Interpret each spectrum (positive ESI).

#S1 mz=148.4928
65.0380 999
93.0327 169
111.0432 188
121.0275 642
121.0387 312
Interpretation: Formula: undetermined. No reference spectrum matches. Elutes at 767 s.

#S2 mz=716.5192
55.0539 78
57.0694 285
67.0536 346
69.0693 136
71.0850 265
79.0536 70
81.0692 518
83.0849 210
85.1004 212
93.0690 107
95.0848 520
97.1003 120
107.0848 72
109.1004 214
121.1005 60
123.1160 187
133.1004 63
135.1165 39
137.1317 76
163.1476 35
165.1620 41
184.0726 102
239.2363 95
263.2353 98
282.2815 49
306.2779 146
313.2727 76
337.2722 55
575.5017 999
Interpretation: The ion is C39H75NO8P+. Likely class: Glycerophospholipids. Confidence 1.00. Elutes at 772 s.
Peaks: m/z 337.2722 C21H37O3+; m/z 306.2779 C20H36NO+; m/z 263.2353 C18H31O+; m/z 184.0726 C5H15NO4P+; m/z 165.1620 C12H21+; m/z 137.1317 C10H17+; m/z 133.1004 C10H13+; m/z 123.1160 C9H15+; m/z 121.1005 C9H13+; m/z 109.1004 C8H13+; m/z 107.0848 C8H11+; m/z 97.1003 C7H13+; m/z 95.0848 C7H11+; m/z 93.0690 C7H9+; m/z 85.1004 C6H13+; m/z 83.0849 C6H11+; m/z 81.0692 C6H9+; m/z 79.0536 C6H7+; m/z 71.0850 C5H11+; m/z 69.0693 C5H9+; m/z 67.0536 C5H7+; m/z 57.0694 C4H9+; m/z 55.0539 C4H7+

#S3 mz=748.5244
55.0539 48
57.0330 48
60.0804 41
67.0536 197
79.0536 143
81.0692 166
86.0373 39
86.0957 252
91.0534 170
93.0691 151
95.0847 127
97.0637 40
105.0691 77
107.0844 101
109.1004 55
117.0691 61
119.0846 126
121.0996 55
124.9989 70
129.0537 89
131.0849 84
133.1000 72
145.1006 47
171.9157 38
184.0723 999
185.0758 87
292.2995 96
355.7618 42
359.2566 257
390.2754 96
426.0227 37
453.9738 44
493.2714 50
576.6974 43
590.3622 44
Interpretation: The ion is C43H75NO7P+. Likely class: Glycerophospholipids. This scan alone may not settle the call. Confidence 0.93. Elutes at 774 s.
Peaks: m/z 390.2754 C27H36NO+; m/z 359.2566 C23H35O3+; m/z 184.0723 C5H15NO4P+; m/z 145.1006 C11H13+; m/z 133.1000 C10H13+; m/z 131.0849 C10H11+; m/z 129.0537 C6H9O3+; m/z 124.9989 C2H6O4P+; m/z 121.0996 C9H13+; m/z 119.0846 C9H11+; m/z 117.0691 C9H9+; m/z 109.1004 C8H13+; m/z 107.0844 C8H11+; m/z 105.0691 C8H9+; m/z 97.0637 C6H9O+; m/z 95.0847 C7H11+; m/z 93.0691 C7H9+; m/z 91.0534 C7H7+; m/z 86.0957 C5H12N+; m/z 81.0692 C6H9+; m/z 79.0536 C6H7+; m/z 67.0536 C5H7+; m/z 60.0804 C3H10N+; m/z 57.0330 C3H5O+; m/z 55.0539 C4H7+

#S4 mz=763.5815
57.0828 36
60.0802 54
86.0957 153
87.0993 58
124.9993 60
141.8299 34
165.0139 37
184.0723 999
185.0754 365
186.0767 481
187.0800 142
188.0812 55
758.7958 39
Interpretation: Fragments with one fitting formula: 86.0957 C5H12N+, 60.0802 C3H10N+. Formula: undetermined. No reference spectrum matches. Elutes at 771 s.

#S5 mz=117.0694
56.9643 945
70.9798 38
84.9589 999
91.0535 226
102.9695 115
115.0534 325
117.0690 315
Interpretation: Best ion formula, uncertain: C9H9+. This spectrum alone may not be enough to confirm it. Much of the strong signal is not assigned to this ion. Elutes at 773 s.

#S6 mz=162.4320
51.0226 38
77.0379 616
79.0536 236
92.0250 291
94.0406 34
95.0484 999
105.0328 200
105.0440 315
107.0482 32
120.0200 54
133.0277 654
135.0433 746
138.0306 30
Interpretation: Formula: undetermined. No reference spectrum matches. Elutes at 767 s.

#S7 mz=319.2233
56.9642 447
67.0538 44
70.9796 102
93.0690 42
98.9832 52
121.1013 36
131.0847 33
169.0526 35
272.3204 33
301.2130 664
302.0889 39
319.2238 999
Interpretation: Best ion formula, uncertain: C18H32NaO3+. Elutes at 770 s.

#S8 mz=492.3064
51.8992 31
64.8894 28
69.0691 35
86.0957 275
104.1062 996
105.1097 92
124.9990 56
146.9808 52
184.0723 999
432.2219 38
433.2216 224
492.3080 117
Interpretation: Tentatively the lipid LPC 16:2 (C24H46NO7P, [M+H]+). Confidence 0.65. Elutes at 775 s.
Peaks: m/z 492.3080 C24H47NO7P+ precursor; m/z 184.0723 C5H15NO4P+; m/z 124.9990 C2H6O4P+; m/z 104.1062 C5H14NO+; m/z 86.0957 C5H12N+

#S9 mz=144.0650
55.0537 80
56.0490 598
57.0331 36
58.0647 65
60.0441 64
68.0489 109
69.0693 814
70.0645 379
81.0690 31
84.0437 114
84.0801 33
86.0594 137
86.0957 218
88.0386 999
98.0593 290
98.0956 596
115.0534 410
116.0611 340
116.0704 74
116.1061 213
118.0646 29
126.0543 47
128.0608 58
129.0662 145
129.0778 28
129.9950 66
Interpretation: Neutral losses: CH2O2 to 98.0593, C2H4O2 to 84.0437, C2H2O3 to 70.0645. Candidate ion formulas, none certain: C6H10NO3+ (58% of fragment height). If C6H10NO3+: assigned ions: 126.0543 C6H8NO2+, 116.0704 C5H10NO2+, 98.0593 C5H8NO+, 88.0386 C3H6NO2+, 86.0594 C4H8NO+, 84.0437 C4H6NO+, 70.0645 C4H8N+, 69.0693 C5H9+, 68.0489 C4H6N+, 60.0441 C2H6NO+, 58.0647 C3H8N+, 56.0490 C3H6N+, 55.0537 C4H7+. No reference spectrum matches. Elutes at 771 s.

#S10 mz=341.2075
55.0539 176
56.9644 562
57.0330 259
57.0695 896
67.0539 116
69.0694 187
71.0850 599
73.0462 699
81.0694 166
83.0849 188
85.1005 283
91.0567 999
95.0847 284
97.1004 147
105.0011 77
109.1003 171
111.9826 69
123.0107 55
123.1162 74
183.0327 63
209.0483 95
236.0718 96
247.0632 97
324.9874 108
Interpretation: C20H30NaO3+; most likely C20H30O3 as [M+Na]+. No structure assigned. This ion alone may not settle the call. Confidence 0.73. Elutes at 775 s.
Peaks: m/z 123.1162 C9H15+; m/z 109.1003 C8H13+; m/z 97.1004 C7H13+; m/z 95.0847 C7H11+; m/z 85.1005 C6H13+; m/z 83.0849 C6H11+; m/z 81.0694 C6H9+; m/z 71.0850 C5H11+; m/z 69.0694 C5H9+; m/z 67.0539 C5H7+; m/z 57.0695 C4H9+; m/z 57.0330 C3H5O+; m/z 55.0539 C4H7+

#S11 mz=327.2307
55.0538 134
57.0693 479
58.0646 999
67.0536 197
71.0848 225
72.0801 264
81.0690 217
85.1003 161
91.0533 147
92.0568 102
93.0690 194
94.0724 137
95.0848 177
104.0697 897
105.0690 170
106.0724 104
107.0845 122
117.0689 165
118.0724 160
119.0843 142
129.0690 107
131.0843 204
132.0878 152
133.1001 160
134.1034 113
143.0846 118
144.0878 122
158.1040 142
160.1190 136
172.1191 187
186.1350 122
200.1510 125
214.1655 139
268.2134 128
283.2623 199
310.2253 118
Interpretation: Best ion formula, uncertain: C22H31O2+. This scan alone may not settle the call. Much of the strong signal is not assigned to this ion. Elutes at 772 s.

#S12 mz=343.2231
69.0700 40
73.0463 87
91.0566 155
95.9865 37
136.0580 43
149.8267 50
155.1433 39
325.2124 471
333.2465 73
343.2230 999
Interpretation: Best ion formula, uncertain: C20H32NaO3+. Confidence 0.71. Elutes at 772 s.
Peaks: m/z 343.2230 C20H32NaO3+ precursor; m/z 325.2124 C20H30NaO2+ (H2O lost); m/z 69.0700 C5H9+
Candidates for C20H32O3 [M+Na]+, with the chance of each: C=CC(C)(O)CCC1C(=C)CCC2C(C)(C(=O)O)CCCC12C: 0.11; not listed: 0.89

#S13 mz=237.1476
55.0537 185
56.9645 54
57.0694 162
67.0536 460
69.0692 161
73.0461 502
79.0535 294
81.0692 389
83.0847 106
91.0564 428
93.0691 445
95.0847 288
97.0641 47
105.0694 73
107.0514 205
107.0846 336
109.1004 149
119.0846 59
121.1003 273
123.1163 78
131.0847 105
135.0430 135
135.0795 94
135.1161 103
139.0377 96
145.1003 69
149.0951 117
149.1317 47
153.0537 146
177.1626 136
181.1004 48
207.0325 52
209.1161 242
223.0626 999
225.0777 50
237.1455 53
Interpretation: C14H21O3+; most likely C14H20O3 as [M+H]+. No structure assigned. Confidence 0.76. Elutes at 774 s.
Peaks: m/z 237.1455 C14H21O3+ precursor; m/z 209.1161 C12H17O3+ (C2H4 lost); m/z 153.0537 C8H9O3+ (C6H12 lost); m/z 149.1317 C11H17+ (C3H4O3 lost); m/z 149.0951 C10H13O+ (C4H8O2 lost); m/z 145.1003 C11H13+ (C3H8O3 lost); m/z 139.0377 C7H7O3+ (C7H14 lost); m/z 135.1161 C10H15+; m/z 135.0795 C9H11O+; m/z 135.0430 C8H7O2+; m/z 131.0847 C10H11+; m/z 123.1163 C9H15+; m/z 121.1003 C9H13+; m/z 119.0846 C9H11+; m/z 109.1004 C8H13+; m/z 107.0846 C8H11+; m/z 105.0694 C8H9+; m/z 97.0641 C6H9O+; m/z 95.0847 C7H11+; m/z 93.0691 C7H9+; m/z 83.0847 C6H11+; m/z 81.0692 C6H9+; m/z 79.0535 C6H7+; m/z 69.0692 C5H9+; m/z 67.0536 C5H7+; m/z 57.0694 C4H9+; m/z 55.0537 C4H7+
Candidates for C14H20O3 [M+H]+, with the chance of each: 3-[(E)-dec-1-enyl]furan-2,5-dione, CCCCCCCCC=CC1=CC(=O)OC1=O: 0.10; not listed: 0.90

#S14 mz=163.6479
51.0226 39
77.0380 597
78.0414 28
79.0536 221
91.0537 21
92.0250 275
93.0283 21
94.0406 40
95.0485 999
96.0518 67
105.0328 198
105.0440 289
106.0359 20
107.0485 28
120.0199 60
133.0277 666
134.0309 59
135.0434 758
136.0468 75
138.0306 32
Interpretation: Formula: undetermined. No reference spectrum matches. Elutes at 768 s.

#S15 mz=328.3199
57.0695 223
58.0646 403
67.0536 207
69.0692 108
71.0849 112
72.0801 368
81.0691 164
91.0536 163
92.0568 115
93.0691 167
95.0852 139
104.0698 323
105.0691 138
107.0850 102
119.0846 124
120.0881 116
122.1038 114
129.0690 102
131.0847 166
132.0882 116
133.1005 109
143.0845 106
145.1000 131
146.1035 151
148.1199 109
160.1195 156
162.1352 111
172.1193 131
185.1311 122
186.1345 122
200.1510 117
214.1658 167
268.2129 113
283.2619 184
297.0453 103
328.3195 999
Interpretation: Best ion formula, uncertain: C20H42NO2+. Confidence 0.84. Elutes at 772 s.
Peaks: m/z 328.3195 C20H42NO2+ precursor; m/z 283.2619 C18H35O2+ (C2H7N lost); m/z 133.1005 C10H13+; m/z 119.0846 C9H11+; m/z 107.0850 C8H11+; m/z 105.0691 C8H9+; m/z 104.0698 C4H10NO2+; m/z 95.0852 C7H11+; m/z 93.0691 C7H9+; m/z 91.0536 C7H7+; m/z 81.0691 C6H9+; m/z 72.0801 C4H10N+; m/z 71.0849 C5H11+; m/z 69.0692 C5H9+; m/z 67.0536 C5H7+; m/z 58.0646 C3H8N+; m/z 57.0695 C4H9+
Candidates for C20H38O2 [M+NH4]+, with the chance of each: oleyl acetate, CCCCCCCCC=CCCCCCCCCOC(C)=O: 0.10; not listed: 0.90

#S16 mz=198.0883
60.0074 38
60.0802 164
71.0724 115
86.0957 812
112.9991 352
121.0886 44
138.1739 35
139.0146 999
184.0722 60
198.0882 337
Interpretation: The ion is C6H17NO4P+. Confidence 1.00. Elutes at 770 s.
Peaks: m/z 198.0882 C6H17NO4P+ precursor; m/z 184.0722 C5H15NO4P+ (CH2 lost); m/z 139.0146 C3H8O4P+ (C3H9N lost); m/z 112.9991 CH6O4P+ (C5H11N lost); m/z 86.0957 C5H12N+; m/z 60.0802 C3H10N+
Candidates for C6H16NO4P [M+H]+, with the chance of each: 2-[hydroxy(methoxy)phosphoryl]oxyethyl-trimethylazanium, COP(=O)([O-])OCC[N+](C)(C)C: 0.30; not listed: 0.70

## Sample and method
Source: Homo sapiens
Instrument: Orbitrap Fusion Lumos
Preparation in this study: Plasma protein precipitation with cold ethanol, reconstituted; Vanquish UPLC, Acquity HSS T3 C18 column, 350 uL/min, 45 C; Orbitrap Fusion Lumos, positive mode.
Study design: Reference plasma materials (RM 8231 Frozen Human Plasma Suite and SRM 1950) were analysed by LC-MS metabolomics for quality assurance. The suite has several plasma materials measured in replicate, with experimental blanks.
Group: suite 3 material B
Material: plasma (NIST RM 8231 suite)
Method: C18 HSS T3, positive mode
Extract: cold ethanol protein precipitation
Project: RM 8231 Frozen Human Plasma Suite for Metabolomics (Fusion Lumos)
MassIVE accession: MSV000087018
